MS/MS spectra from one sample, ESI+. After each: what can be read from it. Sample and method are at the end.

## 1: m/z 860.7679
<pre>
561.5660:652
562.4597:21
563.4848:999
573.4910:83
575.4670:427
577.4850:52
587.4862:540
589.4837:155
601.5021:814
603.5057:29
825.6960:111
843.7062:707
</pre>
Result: Best ion formula, uncertain: C54H102NO6+. Retention 27.3 min.

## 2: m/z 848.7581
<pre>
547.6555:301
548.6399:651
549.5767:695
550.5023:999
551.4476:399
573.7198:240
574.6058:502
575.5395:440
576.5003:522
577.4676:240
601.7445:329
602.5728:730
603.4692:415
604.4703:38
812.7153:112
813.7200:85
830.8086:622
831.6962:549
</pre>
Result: Best ion formula, uncertain: C53H100NO6+. What was isolated is the M+2 isotope of that ion. Retention 27.0 min.

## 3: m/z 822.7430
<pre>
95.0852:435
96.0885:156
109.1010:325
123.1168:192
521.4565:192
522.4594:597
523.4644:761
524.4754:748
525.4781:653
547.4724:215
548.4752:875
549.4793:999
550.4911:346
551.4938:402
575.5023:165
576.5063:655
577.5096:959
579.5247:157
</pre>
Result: Ion formula C51H98NO6+; adduct and structure open. What was isolated is the M+2 isotope of that ion. Retention 27.0 min.

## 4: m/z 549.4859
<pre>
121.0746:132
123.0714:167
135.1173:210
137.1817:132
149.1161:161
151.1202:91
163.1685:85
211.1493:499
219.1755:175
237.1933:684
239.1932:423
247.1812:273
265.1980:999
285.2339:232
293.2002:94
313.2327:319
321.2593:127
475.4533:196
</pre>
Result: Ion formula C35H65O4+; adduct and structure open. A better scan would help confirm this. Much of the strong signal is not assigned to this ion. Retention 27.5 min.

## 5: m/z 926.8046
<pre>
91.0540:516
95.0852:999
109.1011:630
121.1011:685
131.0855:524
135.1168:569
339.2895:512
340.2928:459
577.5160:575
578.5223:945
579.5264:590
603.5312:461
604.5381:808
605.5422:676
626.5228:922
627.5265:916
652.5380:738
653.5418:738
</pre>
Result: Best ion formula, uncertain: C59H106NO6+. Retention 27.4 min.

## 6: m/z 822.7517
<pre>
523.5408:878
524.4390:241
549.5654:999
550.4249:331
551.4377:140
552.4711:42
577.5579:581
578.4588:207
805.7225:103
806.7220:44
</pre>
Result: Best ion formula, uncertain: C51H100NO6+. A better scan would help confirm this. Retention 27.5 min.

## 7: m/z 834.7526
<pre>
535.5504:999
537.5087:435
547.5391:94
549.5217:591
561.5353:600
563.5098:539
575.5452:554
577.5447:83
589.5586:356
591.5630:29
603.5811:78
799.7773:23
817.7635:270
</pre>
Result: Ion formula C52H100NO6+; adduct and structure open. A better scan would help confirm this. Retention 27.3 min.

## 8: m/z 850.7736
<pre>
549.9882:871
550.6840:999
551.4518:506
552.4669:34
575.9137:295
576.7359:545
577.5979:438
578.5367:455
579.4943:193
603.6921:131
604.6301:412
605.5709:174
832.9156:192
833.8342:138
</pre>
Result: Best ion formula, uncertain: C53H102NO6+. What was isolated is the M+2 isotope of that ion. Retention 27.5 min.

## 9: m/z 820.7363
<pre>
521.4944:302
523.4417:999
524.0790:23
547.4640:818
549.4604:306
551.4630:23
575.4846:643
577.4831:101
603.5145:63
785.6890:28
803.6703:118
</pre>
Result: Best ion formula, uncertain: C51H98NO6+. Much of the strong signal is not assigned to this ion. Retention 27.1 min.

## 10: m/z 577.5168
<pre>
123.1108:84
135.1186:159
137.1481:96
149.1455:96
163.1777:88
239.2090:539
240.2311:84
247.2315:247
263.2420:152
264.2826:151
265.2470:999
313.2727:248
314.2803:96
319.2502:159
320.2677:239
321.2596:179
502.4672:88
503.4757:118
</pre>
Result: Best ion formula, uncertain: C37H69O4+. Much of the strong signal is not assigned to this ion. Retention 27.6 min.

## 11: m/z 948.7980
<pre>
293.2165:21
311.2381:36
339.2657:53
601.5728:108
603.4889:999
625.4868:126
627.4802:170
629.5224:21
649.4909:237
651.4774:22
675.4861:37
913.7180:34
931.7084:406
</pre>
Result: Best ion formula, uncertain: C61H106NO6+. A better scan would help confirm this. Retention 27.2 min.

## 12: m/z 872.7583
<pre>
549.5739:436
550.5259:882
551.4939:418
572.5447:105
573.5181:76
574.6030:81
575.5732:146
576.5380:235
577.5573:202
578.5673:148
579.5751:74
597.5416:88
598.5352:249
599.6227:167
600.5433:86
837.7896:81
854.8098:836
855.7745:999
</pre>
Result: Best ion formula, uncertain: C55H100NO6+. What was isolated is the M+2 isotope of that ion. Retention 26.9 min.

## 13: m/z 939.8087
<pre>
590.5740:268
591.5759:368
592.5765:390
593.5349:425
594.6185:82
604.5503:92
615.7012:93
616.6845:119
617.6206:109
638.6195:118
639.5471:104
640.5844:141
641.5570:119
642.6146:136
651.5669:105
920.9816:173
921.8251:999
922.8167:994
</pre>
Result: Best ion formula, uncertain: C59H107N2O6+. Another ion of the same compound would help confirm this. Retention 27.4 min.

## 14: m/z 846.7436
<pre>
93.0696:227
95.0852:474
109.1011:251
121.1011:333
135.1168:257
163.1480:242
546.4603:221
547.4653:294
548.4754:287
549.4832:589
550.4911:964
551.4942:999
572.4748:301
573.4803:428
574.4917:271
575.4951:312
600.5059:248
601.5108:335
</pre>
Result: Ion formula C53H98NO6+; adduct and structure open. What was isolated is the M+2 isotope of that ion. Retention 26.7 min.

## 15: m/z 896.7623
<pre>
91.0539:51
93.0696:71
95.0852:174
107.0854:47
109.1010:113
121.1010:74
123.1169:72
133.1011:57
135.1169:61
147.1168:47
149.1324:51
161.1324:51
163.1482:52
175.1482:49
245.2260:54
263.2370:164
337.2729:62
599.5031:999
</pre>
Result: Best ion formula, uncertain: C57H102NO6+. Retention 26.7 min.
Peak formulas, by exact mass: 599.5031 = C39H67O4+ | 337.2729 = C21H37O3+ | 263.2370 = C18H31O+ | 245.2260 = C18H29+ | 175.1482 = C13H19+ | 163.1482 = C12H19+ | 161.1324 = C12H17+ | 149.1324 = C11H17+ | 147.1168 = C11H15+ | 135.1169 = C10H15+ | 133.1011 = C10H13+ | 123.1169 = C9H15+ | 121.1010 = C9H13+ | 109.1010 = C8H13+ | 107.0854 = C8H11+ | 95.0852 = C7H11+ | 93.0696 = C7H9+ | 91.0539 = C7H7+

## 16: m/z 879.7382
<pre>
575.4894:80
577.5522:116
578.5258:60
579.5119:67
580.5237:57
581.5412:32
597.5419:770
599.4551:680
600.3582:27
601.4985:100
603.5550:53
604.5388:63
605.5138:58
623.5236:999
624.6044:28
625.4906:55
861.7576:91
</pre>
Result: Ion formula C55H100NaO6+; adduct and structure open. A better scan would help confirm this. Retention 27.6 min.

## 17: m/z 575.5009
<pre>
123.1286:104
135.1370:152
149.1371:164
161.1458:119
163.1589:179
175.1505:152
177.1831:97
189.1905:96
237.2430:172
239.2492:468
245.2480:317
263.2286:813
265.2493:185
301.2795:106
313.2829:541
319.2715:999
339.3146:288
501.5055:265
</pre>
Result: Ion formula C37H67O4+; adduct and structure open. A better scan would help confirm this. Much of the strong signal is not assigned to this ion. Retention 27.2 min.

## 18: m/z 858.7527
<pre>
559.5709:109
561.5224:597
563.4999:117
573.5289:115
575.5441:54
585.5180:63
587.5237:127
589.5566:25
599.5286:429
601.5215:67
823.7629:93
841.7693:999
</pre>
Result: Best ion formula, uncertain: C54H100NO6+. Retention 26.9 min.

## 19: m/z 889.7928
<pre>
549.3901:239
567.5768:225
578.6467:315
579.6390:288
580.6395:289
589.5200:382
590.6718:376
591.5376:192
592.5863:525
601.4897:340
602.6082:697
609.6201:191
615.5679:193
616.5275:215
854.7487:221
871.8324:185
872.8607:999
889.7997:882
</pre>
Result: Best ion formula, uncertain: C55H105N2O6+. Another ion of the same compound would help confirm this. Retention 27.6 min.

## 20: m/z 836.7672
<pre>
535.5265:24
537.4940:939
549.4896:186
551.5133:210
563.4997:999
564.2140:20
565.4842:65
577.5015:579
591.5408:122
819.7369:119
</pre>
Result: Ion formula C52H102NO6+; adduct and structure open. A better scan would help confirm this. Retention 27.7 min.

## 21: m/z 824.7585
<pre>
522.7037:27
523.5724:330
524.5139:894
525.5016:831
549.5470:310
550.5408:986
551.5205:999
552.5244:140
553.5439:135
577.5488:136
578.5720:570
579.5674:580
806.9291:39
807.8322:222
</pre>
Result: Best ion formula, uncertain: C51H100NO6+. What was isolated is the M+2 isotope of that ion. Retention 27.5 min.

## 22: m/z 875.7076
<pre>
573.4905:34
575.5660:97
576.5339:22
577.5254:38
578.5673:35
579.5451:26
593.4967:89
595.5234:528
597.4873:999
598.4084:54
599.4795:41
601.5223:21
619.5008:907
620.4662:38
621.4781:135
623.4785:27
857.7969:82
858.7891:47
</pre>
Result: Likely formula C55H96O6 ([M+Na]+, ion C55H96NaO6+). Likely class: Glycerolipids. A better scan would help confirm this. (p = 0.91). Retention 26.8 min.
Peak formulas, by exact mass: 599.4795 = C40H64NaO2+

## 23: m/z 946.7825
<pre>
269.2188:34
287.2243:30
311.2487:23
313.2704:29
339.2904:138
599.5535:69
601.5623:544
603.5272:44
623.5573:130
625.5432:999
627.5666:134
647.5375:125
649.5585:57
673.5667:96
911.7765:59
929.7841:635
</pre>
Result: Ion formula C61H104NO6+; adduct and structure open. Likely class: Glycerolipids. A better scan would help confirm this. (p = 0.98). Retention 26.9 min.
Peak formulas, by exact mass: 929.7841 = C61H103NO5+• | 647.5375 = C44H71O3+ | 625.5432 = C41H71NO3+• | 623.5573 = C46H71+ | 599.5535 = C44H71+ | 339.2904 = C21H39O3+

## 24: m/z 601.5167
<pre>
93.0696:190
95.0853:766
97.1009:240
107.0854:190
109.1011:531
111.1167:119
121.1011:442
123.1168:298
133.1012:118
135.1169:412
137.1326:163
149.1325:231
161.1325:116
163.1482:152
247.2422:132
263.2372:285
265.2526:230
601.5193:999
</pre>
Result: Best ion formula, uncertain: C39H69O4+. (p = 0.85). Retention 27.6 min.
Peak formulas, by exact mass: 601.5193 = C39H69O4+ (precursor) | 265.2526 = C18H33O+ | 263.2372 = C18H31O+ | 247.2422 = C18H31+ | 163.1482 = C12H19+ | 161.1325 = C12H17+ | 149.1325 = C11H17+ | 137.1326 = C10H17+ | 135.1169 = C10H15+ | 133.1012 = C10H13+ | 123.1168 = C9H15+ | 121.1011 = C9H13+ | 111.1167 = C8H15+ | 109.1011 = C8H13+ | 107.0854 = C8H11+ | 97.1009 = C7H13+ | 95.0853 = C7H11+ | 93.0696 = C7H9+

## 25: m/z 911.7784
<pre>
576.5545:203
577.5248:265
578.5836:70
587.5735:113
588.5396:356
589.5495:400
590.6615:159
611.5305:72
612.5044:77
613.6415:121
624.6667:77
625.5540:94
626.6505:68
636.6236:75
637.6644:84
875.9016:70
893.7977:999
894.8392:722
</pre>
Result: Ion formula C57H103N2O6+; adduct and structure open. Another ion of the same compound would help confirm this. Retention 26.7 min.

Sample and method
Organism or sample type: Homo sapiens
Preparation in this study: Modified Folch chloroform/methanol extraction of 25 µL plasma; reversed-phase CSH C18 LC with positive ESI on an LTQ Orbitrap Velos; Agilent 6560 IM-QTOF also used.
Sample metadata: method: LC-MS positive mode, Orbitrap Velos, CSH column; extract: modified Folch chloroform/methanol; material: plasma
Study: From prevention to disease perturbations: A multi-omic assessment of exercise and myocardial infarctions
